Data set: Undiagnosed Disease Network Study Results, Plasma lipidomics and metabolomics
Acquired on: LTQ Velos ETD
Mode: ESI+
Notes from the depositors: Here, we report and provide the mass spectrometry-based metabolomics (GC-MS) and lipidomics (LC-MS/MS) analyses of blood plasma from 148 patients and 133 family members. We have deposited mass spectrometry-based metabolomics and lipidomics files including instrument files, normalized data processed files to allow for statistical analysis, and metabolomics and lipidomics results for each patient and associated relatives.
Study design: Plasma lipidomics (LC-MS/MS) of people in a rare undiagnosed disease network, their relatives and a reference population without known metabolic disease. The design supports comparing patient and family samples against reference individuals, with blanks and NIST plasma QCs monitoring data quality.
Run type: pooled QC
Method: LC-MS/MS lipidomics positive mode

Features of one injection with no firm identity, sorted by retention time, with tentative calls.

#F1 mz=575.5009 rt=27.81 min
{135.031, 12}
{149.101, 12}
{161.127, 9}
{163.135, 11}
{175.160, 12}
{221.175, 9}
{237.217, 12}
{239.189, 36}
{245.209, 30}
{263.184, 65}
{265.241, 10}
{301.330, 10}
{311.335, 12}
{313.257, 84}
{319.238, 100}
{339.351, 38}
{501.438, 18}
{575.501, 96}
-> The ion is C37H67O4+. This scan alone may not settle the call. Some main peaks are unassigned, so the spectrum may be mixed.

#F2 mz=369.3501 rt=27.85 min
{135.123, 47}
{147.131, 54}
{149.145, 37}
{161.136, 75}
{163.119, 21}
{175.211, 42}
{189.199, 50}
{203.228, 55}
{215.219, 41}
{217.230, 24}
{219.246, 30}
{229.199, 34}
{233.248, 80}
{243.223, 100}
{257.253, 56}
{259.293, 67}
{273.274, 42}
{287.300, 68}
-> The ion is C27H45+. This scan alone may not settle the call. Some main peaks are unassigned, so the spectrum may be mixed.

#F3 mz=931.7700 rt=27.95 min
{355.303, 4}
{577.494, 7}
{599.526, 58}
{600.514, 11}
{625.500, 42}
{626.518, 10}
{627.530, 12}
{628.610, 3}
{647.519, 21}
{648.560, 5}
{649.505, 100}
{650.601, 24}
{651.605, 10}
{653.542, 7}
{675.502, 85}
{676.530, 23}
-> Best ion formula, uncertain: C59H104NaO6+. This scan alone may not settle the call.

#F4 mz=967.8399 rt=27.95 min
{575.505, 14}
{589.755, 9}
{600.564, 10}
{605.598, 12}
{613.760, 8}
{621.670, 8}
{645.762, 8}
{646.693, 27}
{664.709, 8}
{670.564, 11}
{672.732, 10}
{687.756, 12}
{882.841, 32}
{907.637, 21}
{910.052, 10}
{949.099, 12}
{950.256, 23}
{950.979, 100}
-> Best ion formula, uncertain: C61H111N2O6+. Another ion of the same compound would help confirm this.

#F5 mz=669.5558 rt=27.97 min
{135.117, 4}
{147.117, 5} (C11H15+)
{161.132, 5} (C12H17+)
{301.213, 100} (C18H30NaO2+)
{369.351, 13} (C27H45+)
{669.557, 78} (C45H74NaO2+ (precursor))
-> Tentatively the lipid CE 18:3 (C45H74O2, [M+Na]+). Estimated probability 0.55.

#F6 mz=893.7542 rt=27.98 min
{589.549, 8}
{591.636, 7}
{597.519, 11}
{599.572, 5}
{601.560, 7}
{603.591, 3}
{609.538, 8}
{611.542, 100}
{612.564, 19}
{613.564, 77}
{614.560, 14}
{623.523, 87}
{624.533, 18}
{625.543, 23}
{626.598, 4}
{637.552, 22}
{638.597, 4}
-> The ion is C56H102NaO6+. This scan alone may not settle the call.

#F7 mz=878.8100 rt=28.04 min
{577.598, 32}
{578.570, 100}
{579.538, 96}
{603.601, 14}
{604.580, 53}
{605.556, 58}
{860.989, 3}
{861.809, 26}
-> Best ion formula, uncertain: C55H106NO6+. What was isolated is the M+2 isotope of that ion.

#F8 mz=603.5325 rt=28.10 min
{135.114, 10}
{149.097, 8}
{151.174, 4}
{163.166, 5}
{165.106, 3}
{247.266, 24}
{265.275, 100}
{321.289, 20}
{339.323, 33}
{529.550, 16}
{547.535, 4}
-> Best ion formula, uncertain: C39H71O4+. Some main peaks are unassigned, so the spectrum may be mixed.

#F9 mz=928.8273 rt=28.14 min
{601.529, 49}
{603.543, 29}
{605.563, 6}
{606.572, 10} (C43H74O+•)
{607.575, 7}
{626.619, 3}
{627.545, 8}
{628.724, 4}
{629.552, 100} (C41H73O4+)
{631.557, 39}
{655.602, 5} (C44H79O3+)
{893.806, 9}
{910.964, 5}
{911.830, 87} (C59H109NO5+•)
-> Best ion formula, uncertain: C59H110NO6+. Estimated probability 0.79.

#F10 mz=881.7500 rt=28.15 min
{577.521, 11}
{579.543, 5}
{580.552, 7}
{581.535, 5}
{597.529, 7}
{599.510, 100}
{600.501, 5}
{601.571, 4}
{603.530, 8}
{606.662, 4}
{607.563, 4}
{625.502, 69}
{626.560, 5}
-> The ion is C55H102NaO6+. This scan alone may not settle the call.

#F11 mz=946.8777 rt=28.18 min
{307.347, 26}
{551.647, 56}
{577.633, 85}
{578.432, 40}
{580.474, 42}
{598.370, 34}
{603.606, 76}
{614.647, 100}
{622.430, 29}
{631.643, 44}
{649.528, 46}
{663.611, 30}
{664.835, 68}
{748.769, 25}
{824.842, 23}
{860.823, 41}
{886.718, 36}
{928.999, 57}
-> Best ion formula, uncertain: C60H116NO6+.

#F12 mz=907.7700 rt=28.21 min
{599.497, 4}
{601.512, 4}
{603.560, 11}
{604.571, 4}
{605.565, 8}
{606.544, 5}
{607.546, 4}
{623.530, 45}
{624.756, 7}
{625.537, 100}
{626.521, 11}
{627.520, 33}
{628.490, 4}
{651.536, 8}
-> Best ion formula, uncertain: C57H104NaO6+. This scan alone may not settle the call.

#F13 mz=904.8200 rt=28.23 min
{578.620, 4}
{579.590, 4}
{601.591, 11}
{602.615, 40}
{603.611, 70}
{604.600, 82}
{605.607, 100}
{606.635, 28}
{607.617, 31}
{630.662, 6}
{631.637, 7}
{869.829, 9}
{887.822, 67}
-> Best ion formula, uncertain: C57H108NO6+. What was isolated is the M+2 isotope of that ion.

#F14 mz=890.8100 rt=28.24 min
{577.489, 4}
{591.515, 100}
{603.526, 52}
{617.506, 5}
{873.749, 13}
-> Best ion formula, uncertain: C56H108NO6+. This scan alone may not settle the call. Some main peaks are unassigned, so the spectrum may be mixed.

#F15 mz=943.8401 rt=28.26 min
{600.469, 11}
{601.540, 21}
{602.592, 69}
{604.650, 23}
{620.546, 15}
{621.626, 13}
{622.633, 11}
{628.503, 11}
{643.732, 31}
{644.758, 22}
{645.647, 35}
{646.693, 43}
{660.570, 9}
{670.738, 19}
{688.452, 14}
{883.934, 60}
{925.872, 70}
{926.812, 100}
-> Best ion formula, uncertain: C59H111N2O6+. Another ion of the same compound would help confirm this.

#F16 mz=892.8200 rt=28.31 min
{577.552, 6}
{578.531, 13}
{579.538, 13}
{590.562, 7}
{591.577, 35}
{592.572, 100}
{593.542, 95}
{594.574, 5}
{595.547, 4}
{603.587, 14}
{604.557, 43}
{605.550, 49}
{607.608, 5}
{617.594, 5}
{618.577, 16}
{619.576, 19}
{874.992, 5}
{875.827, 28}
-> Best ion formula, uncertain: C56H108NO6+. What was isolated is the M+2 isotope of that ion.

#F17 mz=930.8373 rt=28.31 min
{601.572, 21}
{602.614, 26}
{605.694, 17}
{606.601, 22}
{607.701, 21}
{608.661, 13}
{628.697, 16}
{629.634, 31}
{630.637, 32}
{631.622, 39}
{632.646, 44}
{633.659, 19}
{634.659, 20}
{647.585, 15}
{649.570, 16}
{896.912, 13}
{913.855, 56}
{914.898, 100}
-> The ion is C59H110NO6+. What was isolated is the M+2 isotope of that ion.

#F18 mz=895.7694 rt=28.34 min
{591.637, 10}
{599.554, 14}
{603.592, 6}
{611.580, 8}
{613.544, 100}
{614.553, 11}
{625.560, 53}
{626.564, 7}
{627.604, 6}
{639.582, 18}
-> The ion is C56H104NaO6+. This scan alone may not settle the call.

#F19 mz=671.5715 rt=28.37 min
{147.117, 4} (C11H15+)
{161.132, 5} (C12H17+)
{175.148, 3}
{303.229, 98} (C18H32NaO2+)
{369.351, 16} (C27H45+)
{671.573, 100} (C45H76NaO2+ (precursor))
-> Tentatively the lipid CE 18:2 (C45H76O2, [M+Na]+). Estimated probability 0.58.

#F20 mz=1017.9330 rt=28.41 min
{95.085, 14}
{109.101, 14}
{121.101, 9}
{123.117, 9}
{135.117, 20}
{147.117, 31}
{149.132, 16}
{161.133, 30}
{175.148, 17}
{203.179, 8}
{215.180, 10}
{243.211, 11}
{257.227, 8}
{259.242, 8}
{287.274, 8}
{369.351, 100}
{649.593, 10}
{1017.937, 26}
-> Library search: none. No confident formula. By mass alone: 161.133 C12H17+, 149.132 C11H17+, 147.117 C11H15+, 135.117 C10H15+, 123.117 C9H15+, 121.101 C9H13+, 109.101 C8H13+, 95.085 C7H11+.

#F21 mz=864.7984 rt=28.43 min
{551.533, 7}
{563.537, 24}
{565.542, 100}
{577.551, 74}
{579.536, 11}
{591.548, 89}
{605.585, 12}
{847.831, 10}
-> The ion is C54H106NO6+. This scan alone may not settle the call.

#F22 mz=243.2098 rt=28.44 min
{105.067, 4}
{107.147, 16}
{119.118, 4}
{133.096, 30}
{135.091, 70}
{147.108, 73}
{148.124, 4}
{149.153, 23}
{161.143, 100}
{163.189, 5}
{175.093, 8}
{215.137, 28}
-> The ion is C18H27+. This scan alone may not settle the call. Some main peaks are unassigned, so the spectrum may be mixed.

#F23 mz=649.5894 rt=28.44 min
{95.085, 10} (C7H11+)
{109.101, 8} (C8H13+)
{123.117, 6} (C9H15+)
{135.117, 7} (C10H15+)
{149.132, 6} (C11H17+)
{163.148, 5} (C12H19+)
{301.288, 6} (C22H37+)
{313.289, 5} (C23H37+)
{319.263, 10} (C21H35O2+)
{321.279, 8} (C21H37O2+)
{333.279, 11} (C22H37O2+)
{341.320, 7} (C25H41+)
{347.295, 7} (C23H39O2+)
{361.310, 14} (C24H41O2+)
{373.310, 14} (C25H41O2+)
{387.326, 8} (C26H43O2+)
{441.372, 8} (C30H49O2+)
{649.591, 100} (C45H77O2+ (precursor))
-> Tentatively the lipid CE 18:2 (C45H76O2, [M+H]+). Estimated probability 0.51.

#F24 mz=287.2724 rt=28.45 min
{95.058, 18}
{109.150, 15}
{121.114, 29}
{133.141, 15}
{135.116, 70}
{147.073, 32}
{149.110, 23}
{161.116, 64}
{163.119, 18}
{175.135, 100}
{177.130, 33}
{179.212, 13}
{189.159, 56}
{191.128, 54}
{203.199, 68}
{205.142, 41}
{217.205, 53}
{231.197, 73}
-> The ion is C21H35+. This scan alone may not settle the call. Some main peaks are unassigned, so the spectrum may be mixed.

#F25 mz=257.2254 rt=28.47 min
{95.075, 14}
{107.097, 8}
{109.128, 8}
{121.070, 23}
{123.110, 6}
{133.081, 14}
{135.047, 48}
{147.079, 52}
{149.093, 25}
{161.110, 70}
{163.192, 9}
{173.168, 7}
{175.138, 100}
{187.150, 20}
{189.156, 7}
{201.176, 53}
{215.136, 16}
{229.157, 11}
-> The ion is C19H29+. This scan alone may not settle the call. Some main peaks are unassigned, so the spectrum may be mixed.
